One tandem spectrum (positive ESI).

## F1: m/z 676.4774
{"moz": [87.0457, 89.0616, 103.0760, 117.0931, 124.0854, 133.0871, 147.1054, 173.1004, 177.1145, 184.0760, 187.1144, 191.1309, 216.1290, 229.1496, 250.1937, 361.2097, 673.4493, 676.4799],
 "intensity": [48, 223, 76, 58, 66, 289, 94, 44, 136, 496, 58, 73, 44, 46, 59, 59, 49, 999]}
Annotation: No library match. No confident formula. Small ions: 103.0760 C5H11O2+. RT = 644 s

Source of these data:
Source given for the study: food metagenome
Acquired on: maXis
Preparation in this study: Ethanol extraction of food and beverage samples; C18 reversed-phase UHPLC; Bruker maXis Impact Q-TOF; positive polarity LC-MS/MS with ramped collision energies.
Method: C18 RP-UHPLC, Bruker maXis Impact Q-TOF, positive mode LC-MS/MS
Extract: ethanol
Material: food and beverage
Title: Global Foodomics dataset 3500
